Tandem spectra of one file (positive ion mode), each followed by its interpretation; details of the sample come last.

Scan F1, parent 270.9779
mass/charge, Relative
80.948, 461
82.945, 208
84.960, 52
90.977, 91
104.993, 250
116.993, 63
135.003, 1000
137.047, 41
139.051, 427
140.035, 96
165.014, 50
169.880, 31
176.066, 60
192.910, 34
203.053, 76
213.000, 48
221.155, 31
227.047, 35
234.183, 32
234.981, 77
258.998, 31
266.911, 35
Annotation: No confident formula. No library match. Retention time: 0.4 min.

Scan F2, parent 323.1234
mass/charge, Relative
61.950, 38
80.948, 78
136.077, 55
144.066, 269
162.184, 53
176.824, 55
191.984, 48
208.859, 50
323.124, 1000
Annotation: By mass alone: 144.066 C6H10NO3+, 136.077 C8H10NO+. Often a marker: 136.077 (tyrosine immonium); isomers are possible. Tentative formulas, best first: C15H19N2O6+ (35% of fragment height). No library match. Retention time: 2.7 min.

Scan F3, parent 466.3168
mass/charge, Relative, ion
64.978, 122, 
76.040, 444, C2H6NO2+
91.891, 175, 
158.082, 249, C7H12NO3+
159.117, 118, C12H15+
161.133, 112, C12H17+
171.117, 104, C13H15+
185.133, 157, C14H17+
194.935, 98, 
199.149, 130, C15H19+
209.133, 319, C16H17+
213.164, 269, C16H21+
227.144, 271, C16H19O+
227.180, 111, C17H23+
262.924, 164, 
319.242, 386, C24H31+ loss of C2H13NO6
320.245, 130, 
337.253, 780, C24H33O+ loss of C2H11NO5
338.256, 223, 
412.285, 1000, C26H38NO3+ loss of 3 H2O
413.288, 476, 
430.298, 103, C26H40NO4+ loss of 2 H2O
Annotation: [M+H]+ of C26H43NO6; probably glycocholic acid, CC(CCC(=O)NCC(=O)O)C1CCC2C3C(O)CC4CC(O)CCC4(C)C3CC(O)C12C or a near isomer. Class: Steroids and steroid derivatives. Retention time: 3.9 min.

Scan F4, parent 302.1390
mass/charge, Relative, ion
52.073, 38, 
54.971, 36, 
74.097, 84, C4H12N+
80.948, 55, 
81.996, 56, 
82.069, 44, 
85.029, 92, C4H5O2+
86.963, 44, 
90.977, 79, 
123.081, 47, C8H11O+ loss of C9H9NO3
135.045, 69, C8H7O2+ loss of C9H13NO2
201.055, 1000, C12H9O3+ loss of C5H11NO
202.059, 122, 
212.987, 50, 
300.288, 57, 
302.139, 468, precursor
Annotation: The ion is C17H20NO4+. Class: Benzodioxoles. This scan alone may not settle the call. Retention time: 3.6 min.

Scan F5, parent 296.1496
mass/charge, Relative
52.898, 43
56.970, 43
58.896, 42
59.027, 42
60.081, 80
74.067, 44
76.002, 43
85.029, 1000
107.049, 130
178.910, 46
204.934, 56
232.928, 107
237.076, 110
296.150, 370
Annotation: Neutral losses: C3H9N to 237.076. Tentative formulas, best first: C15H22NO5+ (49% of fragment height). If C15H22NO5+: assigned ions: 237.076 C12H13O5+, 107.049 C7H7O+, 85.029 C4H5O2+, 60.081 C3H10N+. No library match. Retention time: 1.2 min.

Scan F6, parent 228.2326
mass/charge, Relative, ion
66.085, 67, 
80.948, 97, 
82.052, 72, 
90.977, 180, 
93.070, 83, C7H9+ loss of C7H21NO
109.101, 156, C8H13+ loss of C6H17NO
123.081, 78, 
147.117, 117, 
151.112, 145, 
164.041, 75, 
177.128, 128, 
181.226, 83, 
193.123, 85, 
195.139, 231, 
210.222, 930, C14H28N+ loss of H2O
211.225, 181, 
228.232, 1000, precursor
Annotation: Best ion formula, uncertain: C14H30NO+. Retention time: 3.7 min.

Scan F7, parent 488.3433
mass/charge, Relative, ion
51.980, 47, 
52.069, 49, 
59.050, 280, C3H7O+
66.950, 58, 
87.044, 73, C4H7O2+
89.060, 1000, C4H9O2+
103.075, 178, C5H11O2+
104.061, 61, 
133.086, 433, C6H13O3+
139.138, 58, 
147.102, 211, C7H15O3+
148.862, 68, 
164.886, 73, 
185.173, 63, 
195.996, 70, 
248.112, 61, 
278.866, 63, 
293.206, 67, 
309.376, 59, 
311.931, 71, 
351.974, 68, 
374.375, 70, 
Annotation: Best ion formula, uncertain: C22H50NO10+. The call may need more than this one scan. Retention time: 3.1 min.

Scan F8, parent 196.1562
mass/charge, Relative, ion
59.061, 163, C2H7N2+ loss of C7H11N3
70.065, 199, C4H8N+ loss of C5H10N4
85.076, 139, C4H9N2+ loss of C5H9N3
89.060, 140, 
97.076, 233, C5H9N2+ loss of C4H9N3
110.071, 465, C5H8N3+ loss of C4H10N2
111.092, 257, C6H11N2+ loss of C3H7N3
112.087, 407, C5H10N3+ loss of C4H8N2
113.082, 307, C4H9N4+ loss of C5H9N
113.108, 189, C6H13N2+ loss of C3H5N3
114.103, 227, C5H12N3+ loss of C4H6N2
137.083, 358, C6H9N4+ loss of C3H9N
138.103, 363, C7H12N3+ loss of C2H6N2
151.098, 515, C7H11N4+ loss of C2H7N
153.114, 141, C7H13N4+ loss of C2H5N
153.139, 1000, 
155.093, 439, 
155.129, 136, C7H15N4+ loss of C2H3N
168.162, 278, 
179.093, 439, 
179.130, 213, C9H15N4+ loss of NH3
196.156, 245, precursor
Annotation: Best ion formula, uncertain: C9H18N5+. Retention time: 7.4 min.

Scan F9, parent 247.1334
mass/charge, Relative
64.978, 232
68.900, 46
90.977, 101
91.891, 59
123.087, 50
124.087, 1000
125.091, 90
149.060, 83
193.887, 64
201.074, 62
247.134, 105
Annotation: Best ion formula, uncertain: C15H19O3+. This scan alone may not settle the call. Retention time: 4.3 min.

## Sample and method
Source: Homo sapiens
Mass spectrometer: Q Exactive
This injection: material: serum
Dataset: U19 T1000 Serum Untargeted Metabolomics
